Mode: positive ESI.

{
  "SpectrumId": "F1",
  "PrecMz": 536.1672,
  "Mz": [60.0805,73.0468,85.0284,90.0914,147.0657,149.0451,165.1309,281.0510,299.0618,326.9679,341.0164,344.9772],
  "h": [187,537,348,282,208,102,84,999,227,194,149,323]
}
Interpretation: Small ions: 90.0914 C4H12NO+, 85.0284 C4H5O2+, 60.0805 C3H10N+. Commonly read as 85.0284 (the acylcarnitine marker), though other structures fit. Formula: undetermined. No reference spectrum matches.

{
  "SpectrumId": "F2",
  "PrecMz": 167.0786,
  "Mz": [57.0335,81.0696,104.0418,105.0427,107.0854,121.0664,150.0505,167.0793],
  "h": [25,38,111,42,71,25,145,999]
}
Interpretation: Small ions: 57.0335 C3H5O+. Formula: undetermined. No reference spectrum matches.

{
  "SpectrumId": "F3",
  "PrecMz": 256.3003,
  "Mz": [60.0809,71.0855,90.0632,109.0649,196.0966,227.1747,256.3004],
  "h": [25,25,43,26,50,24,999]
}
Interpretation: Ion formula C17H38N+; adduct and structure open.

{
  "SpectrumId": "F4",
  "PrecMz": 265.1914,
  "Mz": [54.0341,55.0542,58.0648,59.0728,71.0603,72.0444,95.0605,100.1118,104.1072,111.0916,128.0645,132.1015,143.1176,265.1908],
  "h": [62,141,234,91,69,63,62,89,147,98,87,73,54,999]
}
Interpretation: Ion formula probably C15H25N2O2+. Estimated probability 0.89.
Peak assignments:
- 54.0341 C3H4N+
- 55.0542 C4H7+
- 58.0648 C3H8N+
- 71.0603 C3H7N2+
- 72.0444 C3H6NO+
- 95.0605 C5H7N2+
- 100.1118 C6H14N+
- 104.1072 C5H14NO+
- 111.0916 C6H11N2+
- 132.1015 C6H14NO2+
- 143.1176 C7H15N2O+
- 265.1908 precursor

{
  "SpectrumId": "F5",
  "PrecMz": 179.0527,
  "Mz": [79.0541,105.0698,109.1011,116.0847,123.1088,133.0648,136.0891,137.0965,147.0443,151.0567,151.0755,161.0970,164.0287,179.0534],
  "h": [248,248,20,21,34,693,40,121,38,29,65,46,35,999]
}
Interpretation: Ion formula probably C10H11OS+. Estimated probability 0.60.
Peak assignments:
- 79.0541 C6H7+ (loss of C4H4OS)
- 105.0698 C8H9+ (loss of C2H2OS)
- 133.0648 C9H9O+ (loss of CH2S)
- 151.0567 C9H11S+ (loss of CO)
- 179.0534 precursor

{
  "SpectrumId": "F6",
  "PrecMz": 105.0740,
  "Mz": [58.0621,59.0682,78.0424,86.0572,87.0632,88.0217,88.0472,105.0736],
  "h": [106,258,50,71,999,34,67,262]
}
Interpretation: Neutral losses: H2O to 87.0632, CH2O2 to 59.0682. Formula: undetermined. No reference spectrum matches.

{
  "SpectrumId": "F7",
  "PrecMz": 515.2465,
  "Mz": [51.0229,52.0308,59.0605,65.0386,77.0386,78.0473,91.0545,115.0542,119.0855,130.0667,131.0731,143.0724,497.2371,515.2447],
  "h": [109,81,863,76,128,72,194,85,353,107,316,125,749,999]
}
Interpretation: Ion formula probably C30H32FN4O3+. Estimated probability 0.54.
Peak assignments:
- 51.0229 C4H3+
- 59.0605 C2H7N2+
- 65.0386 C5H5+
- 77.0386 C6H5+
- 115.0542 C9H7+
- 119.0855 C9H11+
- 130.0667 C6H9FNO+
- 131.0731 C4H8FN4+
- 143.0724 C5H8FN4+
- 515.2447 precursor
Candidates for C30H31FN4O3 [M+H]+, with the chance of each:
- Cn1cc2ccccc2c1-c1nc(F)nc(Oc2ccc3c(c2)CCC2C3CCC3(C)C(O)C(O)CC23)n1 (0.14)
- other (0.86)

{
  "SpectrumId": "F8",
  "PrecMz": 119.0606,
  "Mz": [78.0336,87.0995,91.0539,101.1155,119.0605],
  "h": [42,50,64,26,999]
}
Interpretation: Ion formula C7H7N2+; adduct and structure open.

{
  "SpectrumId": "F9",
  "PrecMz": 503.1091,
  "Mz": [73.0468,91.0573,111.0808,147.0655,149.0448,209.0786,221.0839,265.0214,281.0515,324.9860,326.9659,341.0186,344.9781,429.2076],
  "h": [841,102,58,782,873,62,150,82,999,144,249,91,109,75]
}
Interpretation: Likely siloxane background ion. Estimated probability 0.95.

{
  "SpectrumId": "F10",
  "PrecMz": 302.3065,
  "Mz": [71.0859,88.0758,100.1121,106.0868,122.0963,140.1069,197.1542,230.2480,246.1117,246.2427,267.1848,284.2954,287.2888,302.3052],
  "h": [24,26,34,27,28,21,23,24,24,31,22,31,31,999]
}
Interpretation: Ion formula probably C18H40NO2+.

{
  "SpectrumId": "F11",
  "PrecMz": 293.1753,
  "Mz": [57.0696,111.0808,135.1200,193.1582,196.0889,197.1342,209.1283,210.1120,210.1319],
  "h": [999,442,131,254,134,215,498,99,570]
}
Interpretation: Ion formula probably C17H25O4+. Estimated probability 0.74.
Peak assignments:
- 57.0696 C4H9+
- 111.0808 C7H11O+
- 193.1582 C13H21O+
- 196.0889 C14H12O+•

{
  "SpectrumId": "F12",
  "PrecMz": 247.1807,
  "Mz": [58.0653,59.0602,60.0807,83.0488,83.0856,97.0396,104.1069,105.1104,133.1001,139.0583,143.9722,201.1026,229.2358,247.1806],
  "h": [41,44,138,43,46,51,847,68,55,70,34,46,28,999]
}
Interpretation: Ion formula probably C15H23N2O+. Estimated probability 0.68.
Peak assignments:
- 58.0653 C3H8N+
- 59.0602 C2H7N2+
- 60.0807 C3H10N+
- 83.0488 C5H7O+
- 83.0856 C6H11+
- 97.0396 C4H5N2O+
- 104.1069 C5H14NO+
- 247.1806 precursor

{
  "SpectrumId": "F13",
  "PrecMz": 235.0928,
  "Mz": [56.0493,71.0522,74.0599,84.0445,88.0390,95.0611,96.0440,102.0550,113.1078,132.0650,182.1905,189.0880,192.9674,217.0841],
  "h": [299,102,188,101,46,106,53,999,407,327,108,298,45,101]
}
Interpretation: Tentatively Ethylenediaminetriacetic acid, O=C(O)CNCCN(CC(=O)O)CC(=O)O (C8H14N2O6, [M+H]+). Class: Carboxylic acids and derivatives. Estimated probability 0.65.
Peak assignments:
- 56.0493 C3H6N+
- 74.0599 C3H8NO+
- 84.0445 C4H6NO+
- 88.0390 C3H6NO2+
- 95.0611 C5H7N2+
- 96.0440 C5H6NO+
- 102.0550 C4H8NO2+
- 113.1078 C6H13N2+
- 132.0650 C5H10NO3+
Candidates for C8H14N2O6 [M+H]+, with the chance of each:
- Ethylenediaminetriacetic acid, O=C(O)CNCCN(CC(=O)O)CC(=O)O (0.65)
- other (0.35)

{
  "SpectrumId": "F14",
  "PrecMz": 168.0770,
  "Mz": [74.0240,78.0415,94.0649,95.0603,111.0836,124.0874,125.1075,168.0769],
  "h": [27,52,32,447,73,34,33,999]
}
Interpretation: [M+H]+ of C7H9N3O2, probably Spinacine, O=C(O)C1Cc2[nH]cnc2CN1. Class: Carboxylic acids and derivatives. Estimated probability 0.82.
Peak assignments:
- 74.0240 C2H4NO2+ (loss of C5H6N2)
- 94.0649 C6H8N+ (loss of CH2N2O2)
- 95.0603 C5H7N2+ (loss of C2H3NO2)
- 124.0874 C6H10N3+ (loss of CO2)
- 168.0769 precursor
Candidates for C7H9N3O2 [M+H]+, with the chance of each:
- Spinacine, O=C(O)C1Cc2[nH]cnc2CN1 (0.82)
- other (0.18)

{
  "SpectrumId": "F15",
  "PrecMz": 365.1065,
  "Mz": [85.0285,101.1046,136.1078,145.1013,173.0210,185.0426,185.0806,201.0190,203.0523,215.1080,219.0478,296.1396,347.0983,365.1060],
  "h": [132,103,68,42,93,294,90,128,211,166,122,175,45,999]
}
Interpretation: Likely formula C12H22O11 ([M+Na]+, ion C12H22NaO11+). Estimated probability 0.80.
Peak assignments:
- 85.0285 C4H5O2+
- 145.1013 C11H13+
- 185.0426 C6H10NaO5+
- 185.0806 C9H13O4+
- 203.0523 C6H12NaO6+
- 219.0478 C6H12NaO7+
- 365.1060 precursor
